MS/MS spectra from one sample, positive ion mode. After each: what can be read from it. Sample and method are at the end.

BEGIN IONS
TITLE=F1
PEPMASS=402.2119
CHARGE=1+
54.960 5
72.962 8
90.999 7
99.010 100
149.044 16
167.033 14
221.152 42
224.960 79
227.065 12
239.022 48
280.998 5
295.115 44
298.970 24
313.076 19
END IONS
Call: Likely siloxane background ion. A better scan would help confirm this. Estimated probability 0.93. RT = 42.1 min

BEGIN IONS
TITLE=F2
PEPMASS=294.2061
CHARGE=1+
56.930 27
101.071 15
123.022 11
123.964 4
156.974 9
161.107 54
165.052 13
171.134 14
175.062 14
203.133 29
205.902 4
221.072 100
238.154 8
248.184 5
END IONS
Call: Ion formula C17H28NO3+; adduct and structure open. A better scan would help confirm this. Some main peaks are unassigned, so the spectrum may be mixed. RT = 42.1 min

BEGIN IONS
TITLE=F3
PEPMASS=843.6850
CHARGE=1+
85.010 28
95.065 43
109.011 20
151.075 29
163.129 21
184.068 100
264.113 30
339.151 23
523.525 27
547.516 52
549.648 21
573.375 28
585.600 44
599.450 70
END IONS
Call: Tentative composition C51H96KO6+. Another ion of the same compound would help confirm this. Some main peaks are unassigned, so the spectrum may be mixed. RT = 42.1 min

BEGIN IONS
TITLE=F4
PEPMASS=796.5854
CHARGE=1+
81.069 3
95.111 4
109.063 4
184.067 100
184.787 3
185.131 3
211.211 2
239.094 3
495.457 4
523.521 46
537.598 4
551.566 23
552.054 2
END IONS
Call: Ion formula C45H83NO8P+; adduct and structure open. Some main peaks are unassigned, so the spectrum may be mixed. RT = 42.1 min

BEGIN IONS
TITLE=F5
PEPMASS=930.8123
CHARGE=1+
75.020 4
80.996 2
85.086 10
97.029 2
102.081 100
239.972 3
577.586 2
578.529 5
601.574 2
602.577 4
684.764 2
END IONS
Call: Tentative composition C58H108NO7+. Another ion of the same compound would help confirm this. Some main peaks are unassigned, so the spectrum may be mixed. RT = 42.1 min

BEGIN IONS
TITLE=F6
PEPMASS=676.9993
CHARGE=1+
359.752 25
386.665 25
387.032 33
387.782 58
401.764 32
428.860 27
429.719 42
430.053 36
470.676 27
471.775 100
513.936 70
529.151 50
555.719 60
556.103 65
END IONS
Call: Likely inorganic or metal-containing ion. Estimated probability 0.65. RT = 42.1 min

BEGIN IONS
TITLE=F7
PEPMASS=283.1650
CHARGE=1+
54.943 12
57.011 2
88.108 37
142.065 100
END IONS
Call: Tentative composition C14H23N2O4+. A better scan would help confirm this. Estimated probability 0.73. RT = 42.1 min.
Candidates for C7H11NO2 [2M+H]+, with the chance of each: 1-morpholin-4-ylprop-2-en-1-one, C=CC(=O)N1CCOCC1, p=24% | not listed, p=76%
Peaks: 142.065 = C10H8N+

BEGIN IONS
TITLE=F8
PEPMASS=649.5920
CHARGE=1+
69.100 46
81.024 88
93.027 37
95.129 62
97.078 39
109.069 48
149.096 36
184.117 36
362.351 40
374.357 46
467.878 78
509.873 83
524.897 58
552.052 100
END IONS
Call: Ion formula C45H77O2+; adduct and structure open. A better scan would help confirm this. Some main peaks are unassigned, so the spectrum may be mixed. RT = 42.1 min

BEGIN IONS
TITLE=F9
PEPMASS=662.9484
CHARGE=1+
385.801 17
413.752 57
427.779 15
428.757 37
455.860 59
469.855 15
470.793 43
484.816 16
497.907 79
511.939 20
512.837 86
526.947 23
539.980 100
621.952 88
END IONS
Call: Likely inorganic or metal-containing ion. Estimated probability 0.65. RT = 42.1 min

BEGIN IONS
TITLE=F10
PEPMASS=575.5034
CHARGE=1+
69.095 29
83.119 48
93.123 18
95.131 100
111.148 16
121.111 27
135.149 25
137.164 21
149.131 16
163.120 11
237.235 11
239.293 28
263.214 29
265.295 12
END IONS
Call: Ion formula C37H67O4+; adduct and structure open. A better scan would help confirm this. RT = 42.1 min

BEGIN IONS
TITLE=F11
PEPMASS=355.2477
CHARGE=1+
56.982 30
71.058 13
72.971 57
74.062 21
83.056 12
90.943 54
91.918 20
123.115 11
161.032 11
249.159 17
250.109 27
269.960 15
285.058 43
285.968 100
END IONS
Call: Likely siloxane background ion. A better scan would help confirm this. Estimated probability 0.93. RT = 42.1 min

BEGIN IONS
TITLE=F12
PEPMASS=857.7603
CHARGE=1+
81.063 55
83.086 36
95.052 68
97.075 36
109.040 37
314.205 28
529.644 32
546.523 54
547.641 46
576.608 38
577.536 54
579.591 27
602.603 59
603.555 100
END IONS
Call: Tentative composition C55H101O6+. A better scan would help confirm this. Some main peaks are unassigned, so the spectrum may be mixed. RT = 42.1 min

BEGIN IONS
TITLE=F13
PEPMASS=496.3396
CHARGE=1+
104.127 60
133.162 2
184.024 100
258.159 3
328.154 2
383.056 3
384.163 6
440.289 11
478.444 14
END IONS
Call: Tentative composition C24H51NO7P+. RT = 42.1 min

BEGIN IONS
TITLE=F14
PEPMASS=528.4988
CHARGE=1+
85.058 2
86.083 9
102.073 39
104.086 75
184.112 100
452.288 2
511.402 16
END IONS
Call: Tentative composition C32H66NO4+. Some main peaks are unassigned, so the spectrum may be mixed. RT = 42.1 min

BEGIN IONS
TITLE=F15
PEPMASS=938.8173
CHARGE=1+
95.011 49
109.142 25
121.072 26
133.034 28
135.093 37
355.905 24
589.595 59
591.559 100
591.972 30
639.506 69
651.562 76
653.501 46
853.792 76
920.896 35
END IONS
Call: Tentative composition C60H108NO6+. Some main peaks are unassigned, so the spectrum may be mixed. RT = 42.1 min

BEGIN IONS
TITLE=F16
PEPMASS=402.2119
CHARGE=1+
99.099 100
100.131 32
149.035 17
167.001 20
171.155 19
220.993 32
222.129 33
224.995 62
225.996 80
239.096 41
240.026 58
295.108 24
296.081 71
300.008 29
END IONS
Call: Likely siloxane background ion. A better scan would help confirm this. Estimated probability 0.93. RT = 42.1 min

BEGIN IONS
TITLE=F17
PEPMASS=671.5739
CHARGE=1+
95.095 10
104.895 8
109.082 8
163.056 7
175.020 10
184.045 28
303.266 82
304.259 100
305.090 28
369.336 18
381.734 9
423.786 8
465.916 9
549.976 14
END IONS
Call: Ion formula C45H76NaO2+; adduct and structure open. A better scan would help confirm this. Some main peaks are unassigned, so the spectrum may be mixed. RT = 42.1 min

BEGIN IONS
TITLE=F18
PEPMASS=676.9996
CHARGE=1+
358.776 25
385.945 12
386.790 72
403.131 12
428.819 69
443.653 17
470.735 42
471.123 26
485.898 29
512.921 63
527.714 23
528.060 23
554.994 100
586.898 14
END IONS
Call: Likely inorganic or metal-containing ion. Estimated probability 0.65. RT = 42.1 min

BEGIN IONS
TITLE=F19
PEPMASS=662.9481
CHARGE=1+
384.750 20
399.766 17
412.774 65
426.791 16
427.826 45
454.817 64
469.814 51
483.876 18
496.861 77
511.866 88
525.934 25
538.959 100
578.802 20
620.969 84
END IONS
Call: Likely inorganic or metal-containing ion. Estimated probability 0.65. RT = 42.1 min

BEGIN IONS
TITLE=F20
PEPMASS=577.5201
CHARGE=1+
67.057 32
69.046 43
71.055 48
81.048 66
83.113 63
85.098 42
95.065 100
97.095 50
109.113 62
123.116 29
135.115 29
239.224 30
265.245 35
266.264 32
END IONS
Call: Tentative composition C37H69O4+. A better scan would help confirm this. Some main peaks are unassigned, so the spectrum may be mixed. RT = 42.1 min

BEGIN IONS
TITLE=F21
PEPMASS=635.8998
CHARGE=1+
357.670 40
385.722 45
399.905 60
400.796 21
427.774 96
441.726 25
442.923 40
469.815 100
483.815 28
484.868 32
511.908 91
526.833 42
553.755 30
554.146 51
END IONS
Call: Likely inorganic or metal-containing ion. Estimated probability 0.65. RT = 42.1 min

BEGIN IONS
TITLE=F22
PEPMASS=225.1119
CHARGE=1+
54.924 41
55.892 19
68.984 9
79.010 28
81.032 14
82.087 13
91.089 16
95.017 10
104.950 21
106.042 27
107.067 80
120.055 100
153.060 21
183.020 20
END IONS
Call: Ion formula C12H17O4+; adduct and structure open. A better scan would help confirm this. Some main peaks are unassigned, so the spectrum may be mixed. RT = 42.1 min

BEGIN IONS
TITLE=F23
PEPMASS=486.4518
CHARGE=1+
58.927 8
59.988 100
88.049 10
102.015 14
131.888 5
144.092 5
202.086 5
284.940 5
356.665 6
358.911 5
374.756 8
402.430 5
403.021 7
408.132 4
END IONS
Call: Tentative composition C29H60NO4+. Some main peaks are unassigned, so the spectrum may be mixed. RT = 42.1 min

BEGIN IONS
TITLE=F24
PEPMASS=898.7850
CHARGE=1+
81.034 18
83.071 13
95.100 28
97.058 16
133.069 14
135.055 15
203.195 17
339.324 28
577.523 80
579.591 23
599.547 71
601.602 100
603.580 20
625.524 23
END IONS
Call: Tentative composition C57H104NO6+. RT = 42.1 min

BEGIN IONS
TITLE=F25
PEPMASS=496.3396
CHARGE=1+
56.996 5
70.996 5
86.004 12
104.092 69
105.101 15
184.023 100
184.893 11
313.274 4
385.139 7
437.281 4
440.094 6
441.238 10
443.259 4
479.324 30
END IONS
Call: Ion formula C24H51NO7P+; adduct and structure open. A better scan would help confirm this. RT = 42.1 min

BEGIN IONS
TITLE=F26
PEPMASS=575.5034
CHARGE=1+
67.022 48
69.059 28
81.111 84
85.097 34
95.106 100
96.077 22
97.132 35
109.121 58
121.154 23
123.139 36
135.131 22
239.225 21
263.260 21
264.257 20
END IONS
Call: Ion formula C37H67O4+; adduct and structure open. A better scan would help confirm this. Some main peaks are unassigned, so the spectrum may be mixed. RT = 42.1 min

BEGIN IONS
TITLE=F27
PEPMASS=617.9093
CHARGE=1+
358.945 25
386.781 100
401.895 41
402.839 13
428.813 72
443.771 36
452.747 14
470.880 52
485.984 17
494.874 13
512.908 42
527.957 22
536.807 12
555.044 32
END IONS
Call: Likely inorganic or metal-containing ion. Estimated probability 0.65. RT = 42.1 min

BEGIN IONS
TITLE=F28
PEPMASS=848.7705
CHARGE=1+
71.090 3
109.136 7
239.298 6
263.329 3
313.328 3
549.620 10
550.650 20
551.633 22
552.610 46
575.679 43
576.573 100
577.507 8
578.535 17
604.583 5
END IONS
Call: Tentative composition C53H102NO6+. RT = 42.1 min

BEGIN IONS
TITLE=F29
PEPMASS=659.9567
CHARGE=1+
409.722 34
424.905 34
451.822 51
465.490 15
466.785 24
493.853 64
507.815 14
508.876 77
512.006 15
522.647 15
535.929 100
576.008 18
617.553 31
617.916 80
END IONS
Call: Likely inorganic or metal-containing ion. Estimated probability 0.65. RT = 42.1 min

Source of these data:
Sample origin: Homo sapiens
Instrument: Orbitrap Eclipse
Study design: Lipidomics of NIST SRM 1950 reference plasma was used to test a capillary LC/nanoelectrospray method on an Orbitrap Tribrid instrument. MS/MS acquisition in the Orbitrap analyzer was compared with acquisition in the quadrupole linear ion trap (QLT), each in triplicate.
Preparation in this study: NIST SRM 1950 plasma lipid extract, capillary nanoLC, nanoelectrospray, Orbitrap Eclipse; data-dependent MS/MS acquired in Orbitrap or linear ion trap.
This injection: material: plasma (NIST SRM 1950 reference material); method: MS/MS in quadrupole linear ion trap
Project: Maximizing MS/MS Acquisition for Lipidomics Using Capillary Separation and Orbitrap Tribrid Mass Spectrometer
Tags: lipidomics, nanoLC, tribrid instrument
Accession: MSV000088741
